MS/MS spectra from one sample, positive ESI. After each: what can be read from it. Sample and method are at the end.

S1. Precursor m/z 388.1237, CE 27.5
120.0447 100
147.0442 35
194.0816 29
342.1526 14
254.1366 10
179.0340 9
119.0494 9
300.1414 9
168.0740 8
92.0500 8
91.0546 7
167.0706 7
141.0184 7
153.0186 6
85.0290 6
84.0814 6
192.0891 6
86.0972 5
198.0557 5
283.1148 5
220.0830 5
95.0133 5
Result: Best ion formula, uncertain: C16H22NO10+.
Peak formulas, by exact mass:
  84.0814 C5H10N+
  85.0290 C4H5O2+
  86.0972 C5H12N+
  91.0546 C7H7+
  92.0500 C6H6N+
  95.0133 C5H3O2+
  119.0494 C8H7O+
  120.0447 C7H6NO+
  141.0184 C6H5O4+
  147.0442 C9H7O2+
  153.0186 C7H5O4+
  167.0706 C9H11O3+
  179.0340 C9H7O4+
  194.0816 C10H12NO3+
  198.0557 C12H8NO2+

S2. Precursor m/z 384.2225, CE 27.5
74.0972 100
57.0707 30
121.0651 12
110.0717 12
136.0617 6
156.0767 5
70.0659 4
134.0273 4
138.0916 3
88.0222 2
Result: Low-mass fragments fit 136.0617 C5H6N5+, 121.0651 C8H9O+, 110.0717 C5H8N3+. No formula scored well. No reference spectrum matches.

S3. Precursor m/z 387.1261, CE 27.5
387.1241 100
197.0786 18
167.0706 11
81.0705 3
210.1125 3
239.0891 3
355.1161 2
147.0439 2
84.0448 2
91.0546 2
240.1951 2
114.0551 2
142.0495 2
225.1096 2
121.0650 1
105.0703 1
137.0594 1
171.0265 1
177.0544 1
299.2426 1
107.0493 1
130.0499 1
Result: Low-mass fragments fit 167.0706 C9H11O3+, 130.0499 C5H8NO3+, 121.0650 C8H9O+, 114.0551 C5H8NO2+, 107.0493 C7H7O+, 105.0703 C8H9+, 91.0546 C7H7+, 84.0448 C4H6NO+. No formula scored well. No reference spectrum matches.

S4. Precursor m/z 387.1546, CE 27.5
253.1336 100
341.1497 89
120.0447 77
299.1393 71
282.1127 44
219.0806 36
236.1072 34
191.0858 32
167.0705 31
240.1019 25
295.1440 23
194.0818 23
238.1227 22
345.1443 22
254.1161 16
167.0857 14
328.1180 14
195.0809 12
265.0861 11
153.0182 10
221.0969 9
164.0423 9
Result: C20H23N2O6+; most likely C20H22N2O6 as [M+H]+. No structure assigned.
Peak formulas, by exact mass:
  120.0447 C7H6NO+
  153.0182 C7H5O4+
  167.0705 C9H11O3+
  167.0857 C13H11+
  191.0858 C15H11+
  194.0818 C10H12NO3+
  195.0809 C14H11O+
  219.0806 C16H11O+
  221.0969 C16H13O+
  236.1072 C16H14NO+
  238.1227 C16H16NO+
  240.1019 C15H14NO2+
  253.1336 C16H17N2O+
  254.1161 C13H18O5+•
  265.0861 C17H13O3+
  282.1127 C17H16NO3+
  295.1440 C18H19N2O2+ (loss of C2H4O4)
  299.1393 C17H19N2O3+ (loss of C3H4O3)
  328.1180 C18H18NO5+ (loss of C2H5NO)
  341.1497 C19H21N2O4+ (loss of CH2O2)
  345.1443 C18H21N2O5+ (loss of C2H2O)

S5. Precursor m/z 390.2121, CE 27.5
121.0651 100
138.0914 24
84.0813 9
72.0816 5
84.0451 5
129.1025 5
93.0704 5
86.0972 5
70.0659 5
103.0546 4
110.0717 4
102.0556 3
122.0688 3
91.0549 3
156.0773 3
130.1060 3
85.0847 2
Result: Best ion formula, uncertain: C18H32NO8+. This spectrum alone may not be enough to confirm it.
Peak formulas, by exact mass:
  70.0659 C4H8N+
  72.0816 C4H10N+
  84.0451 C4H6NO+
  84.0813 C5H10N+
  86.0972 C5H12N+
  93.0704 C7H9+
  103.0546 C8H7+
  121.0651 C8H9O+
  138.0914 C8H12NO+

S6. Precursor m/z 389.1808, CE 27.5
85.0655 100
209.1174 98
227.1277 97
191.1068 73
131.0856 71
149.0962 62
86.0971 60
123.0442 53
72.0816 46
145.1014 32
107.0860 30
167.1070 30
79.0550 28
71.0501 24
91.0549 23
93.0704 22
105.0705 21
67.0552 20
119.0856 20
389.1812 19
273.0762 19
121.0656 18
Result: Losses from the precursor: C6H10O5 to 227.1277, C6H12O6 to 209.1174. Low-mass fragments fit 167.1070 C10H15O2+, 149.0962 C10H13O+, 145.1014 C11H13+, 131.0856 C10H11+, 123.0442 C7H7O2+, 119.0856 C9H11+, 107.0860 C8H11+, 105.0705 C8H9+, 93.0704 C7H9+. No formula scored well. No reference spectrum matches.

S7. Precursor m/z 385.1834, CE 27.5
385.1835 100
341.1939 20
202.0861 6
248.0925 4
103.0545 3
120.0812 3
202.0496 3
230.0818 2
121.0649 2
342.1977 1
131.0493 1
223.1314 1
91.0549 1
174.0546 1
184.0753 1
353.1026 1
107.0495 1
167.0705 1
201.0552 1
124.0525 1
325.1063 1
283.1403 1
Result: Losses from the precursor: CO2 to 341.1939. Low-mass fragments fit 167.0705 C9H11O3+, 121.0649 C8H9O+, 120.0812 C8H10N+, 107.0495 C7H7O+, 103.0545 C8H7+. No formula scored well. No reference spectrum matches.

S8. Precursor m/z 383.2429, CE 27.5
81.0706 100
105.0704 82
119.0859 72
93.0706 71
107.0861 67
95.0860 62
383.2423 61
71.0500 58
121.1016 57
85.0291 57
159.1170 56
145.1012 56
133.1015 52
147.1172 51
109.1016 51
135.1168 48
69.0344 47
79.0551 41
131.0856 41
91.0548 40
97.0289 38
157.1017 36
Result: C21H35O6+; most likely C21H34O6 as [M+H]+. No structure assigned. Likely class: Prenol lipids.
Peak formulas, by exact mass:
  69.0344 C4H5O+
  71.0500 C4H7O+
  79.0551 C6H7+
  81.0706 C6H9+
  85.0291 C4H5O2+
  91.0548 C7H7+
  93.0706 C7H9+
  95.0860 C7H11+
  97.0289 C5H5O2+
  105.0704 C8H9+
  107.0861 C8H11+
  109.1016 C8H13+
  119.0859 C9H11+
  121.1016 C9H13+
  131.0856 C10H11+
  133.1015 C10H13+
  135.1168 C10H15+
  145.1012 C11H13+
  147.1172 C11H15+
  157.1017 C12H13+
  159.1170 C12H15+
  383.2423 C21H35O6+ (precursor)

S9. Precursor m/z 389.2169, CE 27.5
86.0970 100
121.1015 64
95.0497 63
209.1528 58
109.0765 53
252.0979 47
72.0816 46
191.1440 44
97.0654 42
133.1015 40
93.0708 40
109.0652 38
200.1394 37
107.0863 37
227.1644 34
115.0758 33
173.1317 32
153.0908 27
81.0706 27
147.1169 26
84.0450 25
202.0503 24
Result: Losses from the precursor: C6H10O5 to 227.1644, C6H12O6 to 209.1528. Low-mass fragments fit 147.1169 C11H15+, 133.1015 C10H13+, 121.1015 C9H13+, 115.0758 C6H11O2+, 109.0765 C6H9N2+, 109.0652 C7H9O+, 97.0654 C6H9O+, 95.0497 C6H7O+, 86.0970 C5H12N+, 84.0450 C4H6NO+. No formula scored well. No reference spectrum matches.

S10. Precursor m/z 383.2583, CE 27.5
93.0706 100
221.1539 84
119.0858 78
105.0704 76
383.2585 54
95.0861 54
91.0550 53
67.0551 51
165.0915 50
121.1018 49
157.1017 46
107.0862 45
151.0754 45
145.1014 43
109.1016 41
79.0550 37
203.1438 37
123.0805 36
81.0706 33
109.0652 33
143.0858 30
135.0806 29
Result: C25H35O3+; most likely C25H34O3 as [M+H]+. No structure assigned. Likely class: Prenol lipids.
Chance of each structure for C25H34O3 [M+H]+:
  5,6-epoxy-3-hydroxy-5,6-dihydro-12'-apo-beta-caroten-12'-al, CC(C=O)=CC=CC=C(C)C=CC=C(C)C=CC12OC1(C)CC(O)CC2(C)C: 0.25
  CC(C=O)=CC=CC=C(C)C=CC=C(C)C=C=C1C(C)(C)CC(O)CC1(C)O: 0.04
  CC(C=CC=C(C)C=CC1=C(C)C(=O)C(O)CC1(C)C)=CC=CC=C(C)CO (in silico): 0.03
  something else: 0.68
Peak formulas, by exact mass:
  67.0551 C5H7+
  79.0550 C6H7+
  81.0706 C6H9+
  91.0550 C7H7+
  93.0706 C7H9+
  95.0861 C7H11+
  105.0704 C8H9+
  107.0862 C8H11+
  109.0652 C7H9O+
  109.1016 C8H13+
  119.0858 C9H11+
  121.1018 C9H13+
  123.0805 C8H11O+
  135.0806 C9H11O+
  143.0858 C11H11+
  145.1014 C11H13+
  151.0754 C9H11O2+
  157.1017 C12H13+
  165.0915 C10H13O2+
  203.1438 C14H19O+
  221.1539 C14H21O2+
  383.2585 C25H35O3+ (precursor)

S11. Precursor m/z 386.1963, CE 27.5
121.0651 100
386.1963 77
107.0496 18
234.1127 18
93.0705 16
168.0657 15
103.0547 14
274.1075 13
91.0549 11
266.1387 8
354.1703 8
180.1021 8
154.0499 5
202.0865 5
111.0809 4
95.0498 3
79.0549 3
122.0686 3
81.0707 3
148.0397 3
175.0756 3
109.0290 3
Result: C22H28NO5+; most likely C22H27NO5 as [M+H]+. No structure assigned.
Peak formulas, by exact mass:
  91.0549 C7H7+
  93.0705 C7H9+
  103.0547 C8H7+
  107.0496 C7H7O+
  121.0651 C8H9O+
  154.0499 C7H8NO3+
  168.0657 C8H10NO3+
  180.1021 C10H14NO2+
  202.0865 C12H12NO2+
  234.1127 C13H16NO3+
  266.1387 C14H20NO4+
  274.1075 C15H16NO4+
  354.1703 C21H24NO4+ (loss of CH4O)
  386.1963 C22H28NO5+ (precursor)

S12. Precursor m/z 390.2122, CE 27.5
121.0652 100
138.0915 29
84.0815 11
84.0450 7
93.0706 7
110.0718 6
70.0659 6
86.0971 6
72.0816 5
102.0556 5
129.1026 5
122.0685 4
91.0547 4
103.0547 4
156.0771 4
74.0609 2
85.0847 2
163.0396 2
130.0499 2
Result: Low-mass fragments fit 138.0915 C8H12NO+, 129.1026 C6H13N2O+, 121.0652 C8H9O+, 110.0718 C5H8N3+, 102.0556 C4H8NO2+, 84.0450 C4H6NO+. No formula scored well. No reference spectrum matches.

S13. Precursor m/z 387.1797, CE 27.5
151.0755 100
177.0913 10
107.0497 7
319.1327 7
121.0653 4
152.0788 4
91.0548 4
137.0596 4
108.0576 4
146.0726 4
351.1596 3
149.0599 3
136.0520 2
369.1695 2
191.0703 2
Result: [M+H]+ of C22H26O6; best candidate, uncertain: Arctigenin methyl ether, COc1ccc(CC2COC(=O)C2Cc2ccc(OC)c(OC)c2)cc1OC.
Chance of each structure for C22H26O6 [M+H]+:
  Arctigenin methyl ether, COc1ccc(CC2COC(=O)C2Cc2ccc(OC)c(OC)c2)cc1OC: 0.53
  something else: 0.47
Peak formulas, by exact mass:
  107.0497 C7H7O+
  121.0653 C8H9O+
  151.0755 C9H11O2+
  177.0913 C11H13O2+
  319.1327 C21H19O3+ (loss of CH8O3)

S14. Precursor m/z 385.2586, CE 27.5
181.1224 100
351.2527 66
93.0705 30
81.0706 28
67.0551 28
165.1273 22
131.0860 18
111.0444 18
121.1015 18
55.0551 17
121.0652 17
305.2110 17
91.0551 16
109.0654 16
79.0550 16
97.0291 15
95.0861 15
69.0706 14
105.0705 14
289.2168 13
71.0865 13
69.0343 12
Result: C21H37O6+; most likely C21H36O6 as [M+H]+. No structure assigned.
Peak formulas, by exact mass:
  55.0551 C4H7+
  67.0551 C5H7+
  69.0343 C4H5O+
  69.0706 C5H9+
  71.0865 C5H11+
  79.0550 C6H7+
  81.0706 C6H9+
  91.0551 C7H7+
  93.0705 C7H9+
  95.0861 C7H11+
  97.0291 C5H5O2+
  105.0705 C8H9+
  109.0654 C7H9O+
  111.0444 C6H7O2+
  121.0652 C8H9O+
  121.1015 C9H13+
  131.0860 C10H11+
  165.1273 C11H17O+
  181.1224 C11H17O2+
  289.2168 C19H29O2+ (loss of C2H8O4)
  305.2110 C19H29O3+ (loss of C2H8O3)

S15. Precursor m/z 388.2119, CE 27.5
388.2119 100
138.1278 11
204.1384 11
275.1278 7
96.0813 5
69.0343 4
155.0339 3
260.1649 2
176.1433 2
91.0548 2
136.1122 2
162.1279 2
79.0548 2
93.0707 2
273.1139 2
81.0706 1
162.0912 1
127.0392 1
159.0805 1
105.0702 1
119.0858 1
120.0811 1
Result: [M+H]+ of C22H29NO5; a weak lead is Stemofoline, CCCCC12C3CC4C5C(C)C(=C6OC(=O)C(C)=C6OC)OC5(O3)C1CCN42 or something close to it.
Chance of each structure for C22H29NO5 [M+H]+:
  Stemofoline, CCCCC12C3CC4C5C(C)C(=C6OC(=O)C(C)=C6OC)OC5(O3)C1CCN42: 0.33
  something else: 0.67
Peak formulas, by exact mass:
  69.0343 C4H5O+
  79.0548 C6H7+
  81.0706 C6H9+
  91.0548 C7H7+
  93.0707 C7H9+
  96.0813 C6H10N+
  105.0702 C8H9+
  119.0858 C9H11+
  120.0811 C8H10N+
  127.0392 C6H7O3+
  136.1122 C9H14N+
  138.1278 C9H16N+
  155.0339 C7H7O4+
  159.0805 C11H11O+
  162.0912 C10H12NO+
  162.1279 C11H16N+
  176.1433 C12H18N+
  204.1384 C13H18NO+
  260.1649 C16H22NO2+
  275.1278 C16H19O4+
  388.2119 C22H30NO5+ (precursor)

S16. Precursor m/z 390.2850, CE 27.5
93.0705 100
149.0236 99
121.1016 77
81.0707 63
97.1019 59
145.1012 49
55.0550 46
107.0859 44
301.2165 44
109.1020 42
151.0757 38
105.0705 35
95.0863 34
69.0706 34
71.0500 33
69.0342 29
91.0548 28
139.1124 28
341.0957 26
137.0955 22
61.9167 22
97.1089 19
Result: Best ion formula, uncertain: C20H40NO6+.
Peak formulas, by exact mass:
  55.0550 C4H7+
  69.0342 C4H5O+
  69.0706 C5H9+
  71.0500 C4H7O+
  81.0707 C6H9+
  91.0548 C7H7+
  93.0705 C7H9+
  95.0863 C7H11+
  97.1019 C7H13+
  105.0705 C8H9+
  107.0859 C8H11+
  109.1020 C8H13+
  121.1016 C9H13+
  137.0955 C9H13O+
  139.1124 C9H15O+
  145.1012 C11H13+
  149.0236 C8H5O3+
  151.0757 C9H11O2+
  301.2165 C20H29O2+ (loss of H11NO4)

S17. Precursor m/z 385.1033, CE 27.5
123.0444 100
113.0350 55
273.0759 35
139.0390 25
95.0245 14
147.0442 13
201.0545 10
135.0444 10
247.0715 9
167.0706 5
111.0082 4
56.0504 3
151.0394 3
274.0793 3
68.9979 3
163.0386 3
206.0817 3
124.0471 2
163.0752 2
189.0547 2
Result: Formula candidates: C19H17N2O7+ (score 0.76, explains 90%); C17H19F2N2O4S+ (score 0.23, explains 97%). The first would be C19H16N2O7 as [M+H]+. Assuming C19H17N2O7+: assigned ions: 273.0759 C15H13O5+, 247.0715 C12H11N2O4+, 201.0545 C12H9O3+, 167.0706 C9H11O3+, 147.0442 C9H7O2+, 139.0390 C7H7O3+, 135.0444 C8H7O2+, 123.0444 C7H7O2+, 113.0350 C4H5N2O2+, 95.0245 C4H3N2O+. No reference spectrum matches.

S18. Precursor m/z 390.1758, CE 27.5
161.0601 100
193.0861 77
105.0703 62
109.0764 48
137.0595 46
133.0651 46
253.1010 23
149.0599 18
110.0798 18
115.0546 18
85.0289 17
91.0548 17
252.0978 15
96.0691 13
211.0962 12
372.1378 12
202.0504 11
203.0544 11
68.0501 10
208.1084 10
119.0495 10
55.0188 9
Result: [M+NH4]+ of C17H24O9; probably Syringin, COc1cc(C=CCO)cc(OC)c1OC1OC(CO)C(O)C(O)C1O or a near isomer.
Chance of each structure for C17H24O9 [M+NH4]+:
  Syringin, COc1cc(C=CCO)cc(OC)c1OC1OC(CO)C(O)C(O)C1O: 0.78
  COc1ccc(C=CCO)c(OC)c1OC1OC(CO)C(O)C(O)C1O: 0.05
  C=CC(O)c1cc(OC)c(OC2OC(CO)C(O)C(O)C2O)c(OC)c1: 0.05
  COc1cc(C=CCO)cc(CO)c1OC1OC(CO)C(O)C(O)C1O: 0.05
  something else: 0.07
Peak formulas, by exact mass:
  55.0188 C3H3O+
  85.0289 C4H5O2+
  91.0548 C7H7+
  105.0703 C8H9+
  115.0546 C9H7+
  119.0495 C8H7O+
  133.0651 C9H9O+
  137.0595 C8H9O2+
  149.0599 C9H9O2+
  161.0601 C10H9O2+
  193.0861 C11H13O3+
  202.0504 C11H8NO3+
  203.0544 C8H11O6+
  211.0962 C11H15O4+

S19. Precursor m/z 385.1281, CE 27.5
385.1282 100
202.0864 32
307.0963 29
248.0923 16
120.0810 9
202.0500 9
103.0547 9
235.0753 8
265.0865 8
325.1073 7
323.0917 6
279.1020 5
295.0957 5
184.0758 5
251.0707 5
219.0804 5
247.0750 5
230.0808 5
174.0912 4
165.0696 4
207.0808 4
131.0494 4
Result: Losses from the precursor: C2H4O2 to 325.1073. Low-mass fragments fit 174.0912 C11H12NO+, 120.0810 C8H10N+, 103.0547 C8H7+. No formula scored well. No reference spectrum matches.

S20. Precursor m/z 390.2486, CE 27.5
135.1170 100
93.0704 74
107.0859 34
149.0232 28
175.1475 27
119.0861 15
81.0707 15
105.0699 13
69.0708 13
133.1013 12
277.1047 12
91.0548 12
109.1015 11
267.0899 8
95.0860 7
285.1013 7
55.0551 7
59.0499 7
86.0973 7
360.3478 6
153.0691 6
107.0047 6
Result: Best ion formula, uncertain: C19H36NO7+.
Peak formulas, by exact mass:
  55.0551 C4H7+
  59.0499 C3H7O+
  69.0708 C5H9+
  81.0707 C6H9+
  86.0973 C5H12N+
  91.0548 C7H7+
  93.0704 C7H9+
  95.0860 C7H11+
  105.0699 C8H9+
  107.0859 C8H11+
  109.1015 C8H13+
  119.0861 C9H11+
  133.1013 C10H13+
  135.1170 C10H15+
  149.0232 C8H5O3+
  175.1475 C13H19+

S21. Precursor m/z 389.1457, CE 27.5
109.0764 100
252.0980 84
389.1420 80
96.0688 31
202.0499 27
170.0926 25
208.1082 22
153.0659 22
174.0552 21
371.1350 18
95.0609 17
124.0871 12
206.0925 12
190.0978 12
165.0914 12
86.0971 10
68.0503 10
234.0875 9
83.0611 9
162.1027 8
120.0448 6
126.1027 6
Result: Losses from the precursor: H2O to 371.1350. Formula candidates: C18H21N4O6+ (score 0.82, explains 89%). The first would be C18H20N4O6 as [M+H]+. Assuming C18H21N4O6+: main product ions: 371.1350 C18H19N4O5+, 252.0980 C11H14N3O4+, 234.0875 C11H12N3O3+, 208.1082 C10H14N3O2+, 206.0925 C10H12N3O2+, 202.0499 C11H8NO3+, 190.0978 C10H12N3O+, 174.0552 C10H8NO2+, 170.0926 C7H12N3O2+, 165.0914 C10H13O2+, 162.1027 C9H12N3+, 153.0659 C7H9N2O2+, 126.1027 C6H12N3+, 124.0871 C6H10N3+, 120.0448 C7H6NO+, 109.0764 C6H9N2+, 95.0609 C5H7N2+, 86.0971 C5H12N+, 83.0611 C4H7N2+, 68.0503 C4H6N+. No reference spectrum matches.

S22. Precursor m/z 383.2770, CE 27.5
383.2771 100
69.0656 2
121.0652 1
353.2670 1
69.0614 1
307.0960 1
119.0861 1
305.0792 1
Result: Losses from the precursor: CH2O to 353.2670. Low-mass fragments fit 121.0652 C8H9O+, 119.0861 C9H11+. No formula scored well. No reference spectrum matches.

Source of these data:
Source given for the study: Persicaria chinensis
Acquired on: Q Exactive
Dataset: Reference metabolome of Persicaria chinensis, several tissues, redundant spectra removed
